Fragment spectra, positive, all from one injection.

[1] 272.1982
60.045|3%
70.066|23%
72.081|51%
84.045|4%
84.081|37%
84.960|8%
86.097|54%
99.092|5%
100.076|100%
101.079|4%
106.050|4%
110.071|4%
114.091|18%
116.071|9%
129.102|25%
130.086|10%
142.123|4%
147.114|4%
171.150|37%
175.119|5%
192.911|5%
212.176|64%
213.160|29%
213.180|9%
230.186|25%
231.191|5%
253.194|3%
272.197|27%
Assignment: C13H26N3O3+; most likely C13H25N3O3 as [M+H]+. No structure assigned. Elutes at 76 s.
Fragment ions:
- m/z 70.066 C4H8N+
- m/z 72.081 C4H10N+
- m/z 84.081 C5H10N+
- m/z 86.097 C5H12N+
- m/z 99.092 C5H11N2+
- m/z 100.076 C5H10NO+
- m/z 114.091 C6H12NO+
- m/z 116.071 C5H10NO2+
- m/z 129.102 C6H13N2O+
- m/z 130.086 C6H12NO2+
- m/z 147.114 C6H15N2O2+
- m/z 171.150 C9H19N2O+
- m/z 212.176 C11H22N3O+
- m/z 213.160 C11H21N2O2+
- m/z 230.186 C11H24N3O2+
- m/z 272.197 C13H26N3O3+ precursor

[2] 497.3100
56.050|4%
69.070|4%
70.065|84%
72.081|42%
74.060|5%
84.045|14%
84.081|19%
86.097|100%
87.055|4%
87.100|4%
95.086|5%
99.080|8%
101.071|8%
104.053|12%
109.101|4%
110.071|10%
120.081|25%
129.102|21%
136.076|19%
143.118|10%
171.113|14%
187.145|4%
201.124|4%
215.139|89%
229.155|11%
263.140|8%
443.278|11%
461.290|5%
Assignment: Mass differences fit 3 H2O to 443.278. By mass alone: 120.081 C8H10N+, 101.071 C4H9N2O+, 86.097 C5H12N+, 84.081 C5H10N+, 84.045 C4H6NO+, 72.081 C4H10N+, 70.065 C4H8N+. Elutes at 150 s.

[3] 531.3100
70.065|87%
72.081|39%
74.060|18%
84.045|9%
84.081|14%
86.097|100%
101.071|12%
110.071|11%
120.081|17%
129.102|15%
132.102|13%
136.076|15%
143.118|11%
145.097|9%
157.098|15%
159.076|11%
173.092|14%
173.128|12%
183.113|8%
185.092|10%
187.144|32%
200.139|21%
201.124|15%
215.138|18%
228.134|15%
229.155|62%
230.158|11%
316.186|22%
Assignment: By mass alone: 159.076 C6H11N2O3+, 145.097 C6H13N2O2+, 120.081 C8H10N+, 110.071 C5H8N3+, 101.071 C4H9N2O+, 86.097 C5H12N+, 84.081 C5H10N+, 84.045 C4H6NO+, 74.060 C3H8NO+, 72.081 C4H10N+, 70.065 C4H8N+. Elutes at 140 s.

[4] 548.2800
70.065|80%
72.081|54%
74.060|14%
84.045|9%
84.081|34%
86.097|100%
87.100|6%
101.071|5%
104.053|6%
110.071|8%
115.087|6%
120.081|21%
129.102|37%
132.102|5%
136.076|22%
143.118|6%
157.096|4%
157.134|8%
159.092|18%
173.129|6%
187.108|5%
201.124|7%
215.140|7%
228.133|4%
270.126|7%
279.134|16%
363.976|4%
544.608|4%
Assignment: By mass alone: 120.081 C8H10N+, 115.087 C5H11N2O+, 86.097 C5H12N+, 84.081 C5H10N+, 84.045 C4H6NO+, 74.060 C3H8NO+, 72.081 C4H10N+, 70.065 C4H8N+. Tentative formulas, best first: C24H42N3O11+ (97% of fragment height). Elutes at 136 s.

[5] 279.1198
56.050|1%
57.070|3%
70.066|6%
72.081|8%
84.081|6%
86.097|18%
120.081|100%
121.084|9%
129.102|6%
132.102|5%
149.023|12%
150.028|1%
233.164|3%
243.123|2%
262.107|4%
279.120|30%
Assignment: By mass alone: 120.081 C8H10N+, 86.097 C5H12N+, 84.081 C5H10N+, 72.081 C4H10N+, 70.066 C4H8N+. Elutes at 121 s.

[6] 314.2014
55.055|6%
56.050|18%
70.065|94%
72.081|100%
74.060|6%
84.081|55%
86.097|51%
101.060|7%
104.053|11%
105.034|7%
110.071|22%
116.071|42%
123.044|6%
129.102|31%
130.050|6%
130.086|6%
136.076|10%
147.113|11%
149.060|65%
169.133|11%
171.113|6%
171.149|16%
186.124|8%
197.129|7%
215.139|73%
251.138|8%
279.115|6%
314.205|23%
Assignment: By mass alone: 86.097 C5H12N+, 84.081 C5H10N+, 74.060 C3H8NO+, 72.081 C4H10N+, 70.065 C4H8N+, 56.050 C3H6N+, 55.055 C4H7+. Elutes at 77 s.

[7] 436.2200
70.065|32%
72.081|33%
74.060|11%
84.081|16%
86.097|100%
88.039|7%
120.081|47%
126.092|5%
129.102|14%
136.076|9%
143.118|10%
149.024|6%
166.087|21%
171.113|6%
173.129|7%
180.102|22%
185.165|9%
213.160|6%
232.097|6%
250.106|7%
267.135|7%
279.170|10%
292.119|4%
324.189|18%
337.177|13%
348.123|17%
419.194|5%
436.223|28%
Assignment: Best ion formula, uncertain: C20H35KN3O5+. This ion alone may not settle the call. Elutes at 152 s.
Fragment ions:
- m/z 70.065 C4H8N+
- m/z 72.081 C4H10N+
- m/z 74.060 C3H8NO+
- m/z 84.081 C5H10N+
- m/z 86.097 C5H12N+
- m/z 88.039 C3H6NO2+
- m/z 120.081 C8H10N+
- m/z 126.092 C7H12NO+
- m/z 129.102 C6H13N2O+
- m/z 136.076 C8H10NO+
- m/z 143.118 C7H15N2O+
- m/z 149.024 C8H5O3+
- m/z 166.087 C9H12NO2+
- m/z 171.113 C8H15N2O2+
- m/z 173.129 C8H17N2O2+
- m/z 180.102 C10H14NO2+
- m/z 185.165 C10H21N2O+
- m/z 213.160 C11H21N2O2+
- m/z 232.097 C13H14NO3+
- m/z 250.106 C13H16NO4+
- m/z 279.170 C15H23N2O3+
- m/z 348.123 C16H23KNO5+
- m/z 419.194 C20H32KN2O5+
- m/z 436.223 C20H35KN3O5+ precursor

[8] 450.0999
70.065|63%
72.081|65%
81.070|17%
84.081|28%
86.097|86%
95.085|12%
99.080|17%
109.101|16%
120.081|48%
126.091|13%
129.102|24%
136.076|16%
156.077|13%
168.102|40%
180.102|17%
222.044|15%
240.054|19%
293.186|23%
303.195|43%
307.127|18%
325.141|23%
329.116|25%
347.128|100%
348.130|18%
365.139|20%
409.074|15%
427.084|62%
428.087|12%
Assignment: By mass alone: 156.077 C6H10N3O2+, 120.081 C8H10N+, 109.101 C8H13+, 95.085 C7H11+, 86.097 C5H12N+, 84.081 C5H10N+, 81.070 C6H9+, 72.081 C4H10N+, 70.065 C4H8N+. Tentative formulas, best first: C19H26ClKN3O3S+ (89% of fragment height). Elutes at 156 s.

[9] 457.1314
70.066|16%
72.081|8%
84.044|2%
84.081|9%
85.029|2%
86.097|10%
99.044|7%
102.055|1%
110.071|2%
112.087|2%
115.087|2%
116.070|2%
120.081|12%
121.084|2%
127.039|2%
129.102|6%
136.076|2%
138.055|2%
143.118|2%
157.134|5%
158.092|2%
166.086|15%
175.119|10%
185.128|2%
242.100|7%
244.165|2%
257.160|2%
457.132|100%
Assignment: By mass alone: 138.055 C7H8NO2+, 120.081 C8H10N+, 116.070 C5H10NO2+, 115.087 C5H11N2O+, 110.071 C5H8N3+, 102.055 C4H8NO2+, 86.097 C5H12N+, 85.029 C4H5O2+, 84.081 C5H10N+, 84.044 C4H6NO+, 72.081 C4H10N+, 70.066 C4H8N+. Tentative formulas, best first: C16H21N6O10+ (100% of fragment height). Elutes at 34 s.

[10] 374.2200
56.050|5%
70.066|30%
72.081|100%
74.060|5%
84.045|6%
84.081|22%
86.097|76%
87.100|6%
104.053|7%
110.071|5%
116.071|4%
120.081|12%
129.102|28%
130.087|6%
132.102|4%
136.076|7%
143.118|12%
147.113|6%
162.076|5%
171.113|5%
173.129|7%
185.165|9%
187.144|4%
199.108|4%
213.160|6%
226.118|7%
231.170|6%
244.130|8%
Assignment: By mass alone: 147.113 C6H15N2O2+, 120.081 C8H10N+, 86.097 C5H12N+, 84.081 C5H10N+, 84.045 C4H6NO+, 74.060 C3H8NO+, 72.081 C4H10N+, 70.066 C4H8N+. Tentative formulas, best first: C17H33N3O4P+ (93% of fragment height). Elutes at 110 s.

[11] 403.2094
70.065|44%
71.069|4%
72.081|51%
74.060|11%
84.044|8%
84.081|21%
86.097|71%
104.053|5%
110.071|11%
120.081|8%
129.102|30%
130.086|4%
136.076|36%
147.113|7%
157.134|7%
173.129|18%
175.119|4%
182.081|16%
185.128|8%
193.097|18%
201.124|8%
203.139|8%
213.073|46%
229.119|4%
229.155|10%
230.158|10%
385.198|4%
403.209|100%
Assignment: By mass alone: 157.134 C8H17N2O+, 147.113 C6H15N2O2+, 120.081 C8H10N+, 110.071 C5H8N3+, 86.097 C5H12N+, 84.081 C5H10N+, 84.044 C4H6NO+, 74.060 C3H8NO+, 72.081 C4H10N+, 70.065 C4H8N+. Tentative formulas, best first: C19H27N6O4+ (96% of fragment height). Elutes at 100 s.

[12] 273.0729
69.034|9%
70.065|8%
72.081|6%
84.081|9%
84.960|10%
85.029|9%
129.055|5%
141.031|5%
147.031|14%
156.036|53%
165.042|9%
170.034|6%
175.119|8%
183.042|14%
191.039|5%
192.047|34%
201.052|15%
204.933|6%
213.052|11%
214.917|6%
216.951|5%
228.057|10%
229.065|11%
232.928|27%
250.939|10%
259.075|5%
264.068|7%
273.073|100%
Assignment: Mass differences fit C2H4O2 to 213.052. By mass alone: 85.029 C4H5O2+, 84.081 C5H10N+, 72.081 C4H10N+, 70.065 C4H8N+, 69.034 C4H5O+. Elutes at 18 s.

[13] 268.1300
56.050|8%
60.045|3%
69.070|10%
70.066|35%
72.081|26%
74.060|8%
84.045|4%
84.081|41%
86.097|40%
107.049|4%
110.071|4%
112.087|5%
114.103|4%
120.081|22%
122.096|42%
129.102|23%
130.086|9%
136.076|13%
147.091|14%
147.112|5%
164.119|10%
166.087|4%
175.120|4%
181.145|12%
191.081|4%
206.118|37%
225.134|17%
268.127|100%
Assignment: By mass alone: 147.112 C6H15N2O2+, 147.091 C9H11N2+, 122.096 C8H12N+, 120.081 C8H10N+, 86.097 C5H12N+, 84.081 C5H10N+, 84.045 C4H6NO+, 74.060 C3H8NO+, 72.081 C4H10N+, 70.066 C4H8N+, 69.070 C5H9+, 60.045 C2H6NO+, 56.050 C3H6N+. Tentative formulas, best first: C12H18N3O4+ (91% of fragment height). Elutes at 44 s.

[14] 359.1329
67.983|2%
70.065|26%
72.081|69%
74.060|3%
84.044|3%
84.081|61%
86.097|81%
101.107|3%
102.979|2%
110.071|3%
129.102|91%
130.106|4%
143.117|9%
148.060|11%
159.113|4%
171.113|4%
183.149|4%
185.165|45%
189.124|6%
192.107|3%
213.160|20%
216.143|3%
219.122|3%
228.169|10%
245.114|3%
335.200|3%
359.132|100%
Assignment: By mass alone: 86.097 C5H12N+, 84.081 C5H10N+, 72.081 C4H10N+, 70.065 C4H8N+. Elutes at 48 s.

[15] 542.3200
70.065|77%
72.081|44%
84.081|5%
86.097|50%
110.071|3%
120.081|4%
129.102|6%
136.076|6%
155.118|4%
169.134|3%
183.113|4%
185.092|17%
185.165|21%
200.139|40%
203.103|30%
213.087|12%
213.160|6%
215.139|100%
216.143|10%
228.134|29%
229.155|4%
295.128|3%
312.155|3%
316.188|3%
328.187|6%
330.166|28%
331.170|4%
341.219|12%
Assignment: Tentatively CC(C)CC(N)C(=O)NC(CC(=O)O)C(=O)NC(C(=O)N1CCCC1C(=O)NC(C(=O)O)C(C)C)C(C)C or a related isomer (C25H43N5O8, [M+H]+). Class: Polypeptides. Elutes at 132 s.
Fragment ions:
- m/z 70.065 C4H8N+
- m/z 72.081 C4H10N+
- m/z 84.081 C5H10N+
- m/z 86.097 C5H12N+
- m/z 129.102 C6H13N2O+
- m/z 136.076 C8H10NO+
- m/z 185.092 C8H13N2O3+
- m/z 185.165 C10H21N2O+
- m/z 200.139 C9H18N3O2+
- m/z 203.103 C8H15N2O4+
- m/z 213.087 C9H13N2O4+
- m/z 213.160 C11H21N2O2+
- m/z 215.139 C10H19N2O3+
- m/z 228.134 C10H18N3O3+
- m/z 328.187 C15H26N3O5+
- m/z 330.166 C14H24N3O6+

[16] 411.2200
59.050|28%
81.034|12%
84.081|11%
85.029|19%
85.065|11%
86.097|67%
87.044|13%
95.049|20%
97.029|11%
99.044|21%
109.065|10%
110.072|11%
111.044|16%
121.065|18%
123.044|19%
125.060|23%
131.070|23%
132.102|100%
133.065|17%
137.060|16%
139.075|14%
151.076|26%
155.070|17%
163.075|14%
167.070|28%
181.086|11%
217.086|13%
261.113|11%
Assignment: By mass alone: 87.044 C4H7O2+, 86.097 C5H12N+, 85.029 C4H5O2+, 84.081 C5H10N+, 59.050 C3H7O+. Elutes at 25 s.

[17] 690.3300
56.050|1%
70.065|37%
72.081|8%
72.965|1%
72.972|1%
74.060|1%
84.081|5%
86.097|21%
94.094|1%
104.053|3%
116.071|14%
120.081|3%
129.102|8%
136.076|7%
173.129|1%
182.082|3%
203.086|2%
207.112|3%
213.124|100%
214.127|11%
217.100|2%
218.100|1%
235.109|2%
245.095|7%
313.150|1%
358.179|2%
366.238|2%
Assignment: By mass alone: 116.071 C5H10NO2+, 86.097 C5H12N+, 84.081 C5H10N+, 72.081 C4H10N+, 70.065 C4H8N+. Elutes at 144 s.

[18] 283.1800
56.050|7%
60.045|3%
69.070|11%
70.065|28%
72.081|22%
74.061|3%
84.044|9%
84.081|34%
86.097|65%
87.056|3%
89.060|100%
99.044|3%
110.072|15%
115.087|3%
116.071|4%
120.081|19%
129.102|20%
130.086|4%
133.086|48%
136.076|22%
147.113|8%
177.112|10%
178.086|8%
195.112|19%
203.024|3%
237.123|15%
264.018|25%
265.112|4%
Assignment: By mass alone: 147.113 C6H15N2O2+, 120.081 C8H10N+, 89.060 C4H9O2+, 86.097 C5H12N+, 84.081 C5H10N+, 84.044 C4H6NO+, 72.081 C4H10N+, 70.065 C4H8N+, 69.070 C5H9+, 56.050 C3H6N+. Tentative formulas, best first: C10H27N4O3S+ (79% of fragment height). Elutes at 98 s.

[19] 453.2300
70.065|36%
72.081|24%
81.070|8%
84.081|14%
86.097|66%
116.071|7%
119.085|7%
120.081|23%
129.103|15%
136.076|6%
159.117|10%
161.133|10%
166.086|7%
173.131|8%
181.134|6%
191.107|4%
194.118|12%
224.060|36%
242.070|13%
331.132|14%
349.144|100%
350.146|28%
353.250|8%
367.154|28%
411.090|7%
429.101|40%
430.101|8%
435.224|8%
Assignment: By mass alone: 161.133 C12H17+, 159.117 C12H15+, 136.076 C8H10NO+, 120.081 C8H10N+, 119.085 C9H11+, 116.071 C5H10NO2+, 86.097 C5H12N+, 84.081 C5H10N+, 81.070 C6H9+, 72.081 C4H10N+, 70.065 C4H8N+. Elutes at 157 s.

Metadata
Organism: Rattus norvegicus
Acquired on: Q Exactive
Material: feces
Study: ONR RatStudy
